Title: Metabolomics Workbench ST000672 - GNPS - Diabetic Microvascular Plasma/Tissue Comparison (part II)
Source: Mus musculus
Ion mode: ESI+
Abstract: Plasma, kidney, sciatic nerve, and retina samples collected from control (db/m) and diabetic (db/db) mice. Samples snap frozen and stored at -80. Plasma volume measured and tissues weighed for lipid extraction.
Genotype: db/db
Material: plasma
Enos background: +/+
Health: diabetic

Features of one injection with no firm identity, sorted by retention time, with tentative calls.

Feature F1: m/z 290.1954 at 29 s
67.0571=57
85.0685=56
95.0854=58 "C7H11+"
97.0665=68
99.0802=131 "C6H11O+"
121.1014=244 "C9H13+"
123.0812=134 "C8H11O+"
123.1175=72 "C9H15+"
125.0961=111 "C8H13O+"
137.0949=54
139.1137=132
143.1081=50 "C8H15O2+"
153.0945=51
167.1088=56
213.1160=49
237.1535=95
237.1804=70
239.1596=80
255.1592=208 "C14H23O4+"
273.1689=599 "C14H25O5+"
273.2075=83
290.1984=999 "precursor"
Assignment: Best ion formula, uncertain: C14H28NO5+.

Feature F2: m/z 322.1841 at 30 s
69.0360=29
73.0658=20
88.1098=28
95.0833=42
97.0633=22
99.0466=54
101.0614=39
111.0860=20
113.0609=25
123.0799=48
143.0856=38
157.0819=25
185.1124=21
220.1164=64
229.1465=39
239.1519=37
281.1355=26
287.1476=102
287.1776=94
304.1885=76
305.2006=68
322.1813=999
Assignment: Mass differences fit H2O + NH3 to 287.1476. Fragments with one fitting formula: 143.0856 C11H11+, 113.0609 C6H9O2+, 73.0658 C4H9O+. No confident formula. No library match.

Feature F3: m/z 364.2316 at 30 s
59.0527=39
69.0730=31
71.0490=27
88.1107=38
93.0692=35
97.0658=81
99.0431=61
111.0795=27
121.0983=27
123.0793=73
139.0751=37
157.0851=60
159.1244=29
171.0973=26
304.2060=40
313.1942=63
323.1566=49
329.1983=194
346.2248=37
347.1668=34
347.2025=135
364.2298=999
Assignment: Fragments with one fitting formula: 97.0658 C6H9O+. No confident formula. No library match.

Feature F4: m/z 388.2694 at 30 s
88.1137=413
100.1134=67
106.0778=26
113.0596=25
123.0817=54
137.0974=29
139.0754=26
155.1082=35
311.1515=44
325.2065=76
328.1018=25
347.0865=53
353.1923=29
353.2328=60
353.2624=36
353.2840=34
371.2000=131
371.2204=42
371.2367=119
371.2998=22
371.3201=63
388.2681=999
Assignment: Mass differences fit H2O + NH3 to 353.2328. Fragments with one fitting formula: 137.0974 C9H13O+, 123.0817 C8H11O+. No confident formula. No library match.

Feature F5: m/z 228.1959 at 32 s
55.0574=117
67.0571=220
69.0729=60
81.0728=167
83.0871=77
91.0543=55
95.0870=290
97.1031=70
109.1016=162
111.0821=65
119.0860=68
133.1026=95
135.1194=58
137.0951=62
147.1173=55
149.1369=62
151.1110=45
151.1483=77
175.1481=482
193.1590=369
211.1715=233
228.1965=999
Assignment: Composition C13H26NO2+; not identified further.

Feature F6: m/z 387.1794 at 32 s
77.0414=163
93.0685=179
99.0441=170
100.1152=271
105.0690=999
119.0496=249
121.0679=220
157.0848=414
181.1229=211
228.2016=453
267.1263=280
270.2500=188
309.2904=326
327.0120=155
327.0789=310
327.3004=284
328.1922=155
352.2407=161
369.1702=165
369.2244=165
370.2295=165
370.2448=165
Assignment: Mass differences fit H2O to 369.1702. No confident formula. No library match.

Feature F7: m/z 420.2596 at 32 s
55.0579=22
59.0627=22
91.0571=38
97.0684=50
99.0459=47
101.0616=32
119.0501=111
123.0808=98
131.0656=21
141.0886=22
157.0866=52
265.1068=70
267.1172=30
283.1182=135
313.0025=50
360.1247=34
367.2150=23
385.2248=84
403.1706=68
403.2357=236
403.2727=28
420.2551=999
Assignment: Mass differences fit NH3 to 403.2357, H2O + NH3 to 385.2248. Fragments with one fitting formula: 157.0866 C8H13O3+. No confident formula. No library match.

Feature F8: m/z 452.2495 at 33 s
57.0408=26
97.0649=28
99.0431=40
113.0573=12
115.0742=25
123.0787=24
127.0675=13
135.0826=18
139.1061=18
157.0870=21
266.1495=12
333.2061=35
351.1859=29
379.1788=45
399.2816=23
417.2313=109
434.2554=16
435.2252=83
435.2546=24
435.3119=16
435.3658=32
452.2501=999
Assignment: Mass differences fit NH3 to 435.2252. Fragments with one fitting formula: 157.0870 C8H13O3+. No confident formula. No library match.

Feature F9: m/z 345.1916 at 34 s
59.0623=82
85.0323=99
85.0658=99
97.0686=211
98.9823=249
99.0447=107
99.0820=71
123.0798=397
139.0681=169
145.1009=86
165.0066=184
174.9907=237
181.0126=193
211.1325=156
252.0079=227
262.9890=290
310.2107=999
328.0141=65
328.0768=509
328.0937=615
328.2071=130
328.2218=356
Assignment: Fragments with one fitting formula: 145.1009 C11H13+, 99.0447 C5H7O2+, 85.0658 C5H9O+. No confident formula. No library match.

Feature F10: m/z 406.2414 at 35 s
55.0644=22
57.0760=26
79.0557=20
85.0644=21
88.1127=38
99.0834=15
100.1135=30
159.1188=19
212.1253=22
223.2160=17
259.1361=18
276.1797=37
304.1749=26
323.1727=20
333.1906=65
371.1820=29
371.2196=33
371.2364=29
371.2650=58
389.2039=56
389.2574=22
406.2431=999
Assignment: Fragments with one fitting formula: 88.1127 C5H14N+. No confident formula. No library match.

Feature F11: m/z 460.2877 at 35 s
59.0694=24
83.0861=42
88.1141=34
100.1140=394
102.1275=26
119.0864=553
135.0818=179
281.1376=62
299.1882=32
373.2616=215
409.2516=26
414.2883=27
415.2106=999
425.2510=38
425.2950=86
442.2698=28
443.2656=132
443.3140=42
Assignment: Fragments with one fitting formula: 135.0818 C9H11O+, 119.0864 C9H11+. No confident formula. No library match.

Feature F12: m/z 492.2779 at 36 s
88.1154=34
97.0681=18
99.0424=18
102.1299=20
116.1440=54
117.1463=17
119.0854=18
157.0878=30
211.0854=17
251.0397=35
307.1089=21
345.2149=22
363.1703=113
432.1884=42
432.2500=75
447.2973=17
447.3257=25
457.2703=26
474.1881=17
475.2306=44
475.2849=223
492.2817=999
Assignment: Fragments with one fitting formula: 119.0854 C9H11+, 116.1440 C7H18N+. No confident formula. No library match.

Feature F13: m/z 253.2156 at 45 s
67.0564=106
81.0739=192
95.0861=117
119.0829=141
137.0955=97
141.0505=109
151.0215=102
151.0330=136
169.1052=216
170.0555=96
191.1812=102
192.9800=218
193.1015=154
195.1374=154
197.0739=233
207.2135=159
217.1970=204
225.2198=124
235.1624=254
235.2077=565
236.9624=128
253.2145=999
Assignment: Mass differences fit CO to 225.2198. Fragments with one fitting formula: 95.0861 C7H11+. No confident formula. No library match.

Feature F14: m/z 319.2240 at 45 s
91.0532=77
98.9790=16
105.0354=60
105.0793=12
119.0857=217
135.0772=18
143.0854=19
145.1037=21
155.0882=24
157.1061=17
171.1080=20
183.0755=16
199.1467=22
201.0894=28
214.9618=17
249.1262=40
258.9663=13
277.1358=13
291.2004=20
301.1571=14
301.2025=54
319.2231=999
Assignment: Best ion formula, uncertain: C18H32NaO3+.

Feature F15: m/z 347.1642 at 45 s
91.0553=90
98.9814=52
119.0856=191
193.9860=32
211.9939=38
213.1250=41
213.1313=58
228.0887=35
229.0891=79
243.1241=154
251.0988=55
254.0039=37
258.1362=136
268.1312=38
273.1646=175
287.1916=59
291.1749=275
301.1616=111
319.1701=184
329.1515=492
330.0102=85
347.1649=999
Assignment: Composition C23H23O3+; not identified further. This ion alone may not settle the call.
